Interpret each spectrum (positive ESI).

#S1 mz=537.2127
x=137.0594 y=1.00 "C8H9O2+"
x=265.0848 y=0.50
x=297.1126 y=0.45 "C18H17O4+"
x=175.0749 y=0.39 "C11H11O2+"
x=193.0864 y=0.16 "C11H13O3+"
x=161.0597 y=0.14 "C10H9O2+"
x=285.1104 y=0.13
x=309.1104 y=0.13
x=138.0600 y=0.11
x=187.0750 y=0.10 "C12H11O2+"
x=298.1152 y=0.09
x=266.0921 y=0.09
x=341.1346 y=0.09
x=291.1015 y=0.08 "C19H15O3+"
x=237.0940 y=0.07
x=253.0849 y=0.06
x=283.0941 y=0.06
x=151.0774 y=0.06
x=295.0971 y=0.06 "C18H15O4+"
x=459.1828 y=0.06
x=277.0842 y=0.06
x=335.1282 y=0.05 "C21H19O4+"
x=323.1259 y=0.05
x=249.0920 y=0.05 "C17H13O2+"
x=279.1055 y=0.05
x=133.0637 y=0.05
x=427.1496 y=0.04
x=176.0780 y=0.04
x=205.0818 y=0.04
x=327.1256 y=0.04
x=267.0943 y=0.04
x=286.1173 y=0.04
x=199.0752 y=0.04 "C13H11O2+"
x=471.1786 y=0.04
x=310.1158 y=0.04
x=457.1715 y=0.04
Assignment: Ion C30H33O9+, likely [M+H]+ of C30H32O9; structure open. Confidence 0.72. Retention time: 4.8 min.
Chance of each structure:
COc1cc(C2Oc3c(OC)cc(C4Oc5c(OC)cc(C=CCO)cc5C4CO)cc3C2CO)ccc1O as [M+H]+, p=0.13
COc1cc(C(O)C(CO)Oc2ccc(C3Oc4c(OC)cc(C=CCO)cc4C3CO)cc2OC)ccc1O as [M+H-H2O]+, p=0.08
something else, p=0.79

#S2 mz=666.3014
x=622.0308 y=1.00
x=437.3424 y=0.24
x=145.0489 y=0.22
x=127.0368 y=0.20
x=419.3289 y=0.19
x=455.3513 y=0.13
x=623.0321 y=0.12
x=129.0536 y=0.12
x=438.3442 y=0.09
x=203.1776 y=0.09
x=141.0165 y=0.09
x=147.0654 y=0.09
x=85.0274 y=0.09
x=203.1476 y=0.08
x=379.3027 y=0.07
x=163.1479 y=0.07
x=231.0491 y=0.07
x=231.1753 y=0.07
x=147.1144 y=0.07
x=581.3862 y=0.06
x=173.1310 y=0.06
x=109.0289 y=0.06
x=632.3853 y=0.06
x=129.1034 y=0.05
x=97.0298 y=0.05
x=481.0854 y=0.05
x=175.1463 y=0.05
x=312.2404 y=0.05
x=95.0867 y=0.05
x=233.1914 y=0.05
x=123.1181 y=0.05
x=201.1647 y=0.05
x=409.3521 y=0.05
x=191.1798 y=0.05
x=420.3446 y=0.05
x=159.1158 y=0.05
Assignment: By mass alone: 163.1479 C12H19+, 147.0654 C6H11O4+, 109.0289 C6H5O2+. Formula: undetermined. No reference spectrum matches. Retention time: 4.9 min.

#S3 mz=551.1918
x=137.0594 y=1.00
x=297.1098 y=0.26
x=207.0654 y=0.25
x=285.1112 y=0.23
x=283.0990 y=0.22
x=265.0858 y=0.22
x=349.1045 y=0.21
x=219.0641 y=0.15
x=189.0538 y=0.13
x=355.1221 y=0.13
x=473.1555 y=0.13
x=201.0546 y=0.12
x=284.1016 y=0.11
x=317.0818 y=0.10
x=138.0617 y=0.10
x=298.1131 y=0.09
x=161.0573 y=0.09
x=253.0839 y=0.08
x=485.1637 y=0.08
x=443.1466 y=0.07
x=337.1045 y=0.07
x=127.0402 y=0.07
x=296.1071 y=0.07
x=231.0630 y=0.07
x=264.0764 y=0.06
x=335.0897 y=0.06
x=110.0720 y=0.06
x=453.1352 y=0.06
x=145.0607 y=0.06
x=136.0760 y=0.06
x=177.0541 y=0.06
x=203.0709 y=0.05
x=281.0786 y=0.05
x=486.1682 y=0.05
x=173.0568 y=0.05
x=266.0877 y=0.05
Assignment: By mass alone: 145.0607 C5H9N2O3+, 136.0760 C8H10NO+. Formula: undetermined. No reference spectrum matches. Retention time: 4.9 min.

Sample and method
Source given for the study: food metagenome
Acquired on: maXis
Food category: food_source_plant
Setting: solid material, frozen
Extract: ethanol-water (19:1)
Method: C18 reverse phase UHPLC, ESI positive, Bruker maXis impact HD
Material: Beans_string_green_cooked_NS_as_to_form_fat_not_added_in_cooking
Study: GFOP - Food - Beverage - Data set 1
Accession: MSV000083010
